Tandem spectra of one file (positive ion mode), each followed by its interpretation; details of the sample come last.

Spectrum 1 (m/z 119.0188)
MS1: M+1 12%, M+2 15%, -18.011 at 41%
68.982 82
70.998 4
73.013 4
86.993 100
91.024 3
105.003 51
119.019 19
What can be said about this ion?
Probably not a sample metabolite as such: magnesium adduct ion, MgC2H7O4+. Retention 26 s. Energy setting: 60.

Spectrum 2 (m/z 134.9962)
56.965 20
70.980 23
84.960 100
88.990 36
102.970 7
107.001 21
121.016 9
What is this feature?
Likely inorganic or metal-containing ion. The spectrum may be mixed. Retention 26 s. Energy setting: 60.

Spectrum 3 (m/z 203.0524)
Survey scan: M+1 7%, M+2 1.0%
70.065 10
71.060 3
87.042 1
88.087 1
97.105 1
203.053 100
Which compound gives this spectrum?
Small ions: 71.060 C3H7N2+. No confident formula. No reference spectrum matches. Retention 28 s. Energy setting: 60.

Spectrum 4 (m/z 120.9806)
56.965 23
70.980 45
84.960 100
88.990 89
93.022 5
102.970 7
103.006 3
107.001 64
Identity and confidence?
Mass differences fit 2 H2O to 84.960. No confident formula. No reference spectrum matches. The spectrum may be mixed. Retention 26 s. Energy setting: 60.

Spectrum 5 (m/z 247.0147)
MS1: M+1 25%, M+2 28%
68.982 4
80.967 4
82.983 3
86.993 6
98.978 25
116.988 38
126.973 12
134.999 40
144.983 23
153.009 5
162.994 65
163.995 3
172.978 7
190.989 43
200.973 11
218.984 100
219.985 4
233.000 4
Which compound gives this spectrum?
Mass differences fit C2H4 to 218.984, C2H6O to 200.973. No confident formula. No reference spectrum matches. Retention 26 s. Energy setting: 60.

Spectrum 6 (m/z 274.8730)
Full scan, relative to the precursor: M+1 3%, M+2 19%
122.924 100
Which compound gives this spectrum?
Likely inorganic or metal-containing ion. Retention 27 s. Energy setting: 60.

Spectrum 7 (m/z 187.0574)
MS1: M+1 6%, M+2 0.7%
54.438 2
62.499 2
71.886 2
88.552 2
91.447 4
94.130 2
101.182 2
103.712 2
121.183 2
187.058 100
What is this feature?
The ion is C6H12NaO5+. Another ion of the same compound would help confirm this. Retention 28 s. Energy setting: 60.

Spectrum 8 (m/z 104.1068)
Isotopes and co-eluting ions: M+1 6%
58.065 6 C3H8N+ loss of C2H6O
59.073 1
60.081 34 C3H10N+ loss of C2H4O
104.107 100 precursor
Annotation?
[M]+ of C5H14NO; a weak lead is Choline, C[N+](C)(C)CCO or something close to it. Class: Organonitrogen compounds. Retention 27 s. Energy setting: 60.
Chance of each structure for C5H14NO [M]+: 47% Choline, C[N+](C)(C)CCO; 53% none of these

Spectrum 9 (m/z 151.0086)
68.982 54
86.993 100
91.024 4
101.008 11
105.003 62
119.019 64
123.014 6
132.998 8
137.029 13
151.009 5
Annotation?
Probably not a sample metabolite as such: magnesium adduct ion, MgC2H7O6+. The spectrum may be mixed. Retention 26 s. Energy setting: 60.

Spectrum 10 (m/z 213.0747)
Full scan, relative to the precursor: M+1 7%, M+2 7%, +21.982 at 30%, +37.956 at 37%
59.996 20
81.925 19
196.048 100 C6H11KN3O2+ loss of NH3
206.982 25
213.075 47 precursor
Identity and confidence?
[M+K]+ of C6H14N4O2; best candidate, uncertain: Arginine, NC(N)=NCCCC(N)C(=O)O. Class: Carboxylic acids and derivatives. Another ion of the same compound would help confirm this. Retention 27 s. Energy setting: 60.

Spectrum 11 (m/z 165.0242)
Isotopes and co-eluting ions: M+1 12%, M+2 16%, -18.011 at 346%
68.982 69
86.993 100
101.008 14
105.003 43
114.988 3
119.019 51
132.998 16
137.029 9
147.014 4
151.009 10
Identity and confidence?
Probably not a sample metabolite as such: magnesium adduct ion, MgC3H9O6+. Retention 26 s. Energy setting: 60.

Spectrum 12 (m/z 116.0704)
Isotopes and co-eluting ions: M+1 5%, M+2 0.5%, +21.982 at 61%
70.065 100 C4H8N+ loss of CH2O2
116.070 12 precursor
What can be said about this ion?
The ion is C5H10NO2+. A better scan would help confirm this. Retention 29 s. Energy setting: 60.
Chance of each structure: 24% NC(CCCO)C(=O)O as [M+H-H2O]+; 3% Proline, O=C(O)C1CCCN1 as [M+H]+; 73% none of these

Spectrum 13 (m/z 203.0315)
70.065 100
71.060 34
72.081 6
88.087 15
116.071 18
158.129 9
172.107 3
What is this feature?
Small ions: 71.060 C3H7N2+, 70.065 C4H8N+. Possible markers: 70.065 (proline immonium). No confident formula. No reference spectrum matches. The spectrum may be mixed. Retention 28 s. Energy setting: 60.

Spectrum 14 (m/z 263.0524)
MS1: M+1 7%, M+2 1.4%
55.054 12 C4H7+
57.034 10 C3H5O+
69.033 47 C4H5O+
73.028 5 C3H5O2+
83.049 39 C5H7O+
84.081 8
85.028 10 C4H5O2+
98.984 100 H4O4P+
111.044 13 C6H7O2+
129.055 66 C6H9O3+
What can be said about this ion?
[M+H]+ of C6H15O9P; a weak lead is Sorbitol-6-phosphate, O=P(O)(O)OCC(O)C(O)C(O)C(O)CO or something close to it. Retention 29 s. Energy setting: 60.
Chance of each structure for C6H15O9P [M+H]+: 45% Sorbitol-6-phosphate, O=P(O)(O)OCC(O)C(O)C(O)C(O)CO; 4% O=P(O)(O)OC(CO)C(O)C(O)C(O)CO; 51% none of these

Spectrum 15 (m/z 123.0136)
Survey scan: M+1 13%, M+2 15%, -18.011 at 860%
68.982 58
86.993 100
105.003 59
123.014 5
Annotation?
Probably not a sample metabolite as such: magnesium adduct ion, MgCH7O5+. Retention 25 s. Energy setting: 60.

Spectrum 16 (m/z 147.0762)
55.054 15 C4H7+ loss of CH4N2O3
56.050 8 C3H6N+ loss of C2H5NO3
57.034 16 C3H5O+ loss of C2H6N2O2
65.038 5
67.054 4
68.997 8 C3HO2+ loss of C2H10N2O
69.033 100 C4H5O+ loss of CH6N2O2
73.028 4
83.049 58
84.044 94 C4H6NO+ loss of CH5NO2
85.028 23 C4H5O2+ loss of CH6N2O
87.008 15 C3H3O3+ loss of C2H8N2
101.017 6
102.055 9 C4H8NO2+ loss of CH3NO
111.044 37
129.055 5
130.050 22 C5H8NO3+ loss of NH3
Which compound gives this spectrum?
[M+H]+ of C5H10N2O3; a weak lead is Glutamine, NC(=O)CCC(N)C(=O)O or something close to it. The spectrum may be mixed. Retention 29 s. Energy setting: 60.
Chance of each structure for C5H10N2O3 [M+H]+: 44% Glutamine, NC(=O)CCC(N)C(=O)O; 56% none of these

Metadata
Species: Quercus ilex
Mass spectrometer: Thermo Q Exactive Orbitrap
Run details: time: day 12; method: positive mode; treatment: control (watered, not inoculated); material: leaf; chromatography: Reversed phase; ACQUITY UPLC BEH C18 (100 x 2.1mm,1.7um)
Dataset: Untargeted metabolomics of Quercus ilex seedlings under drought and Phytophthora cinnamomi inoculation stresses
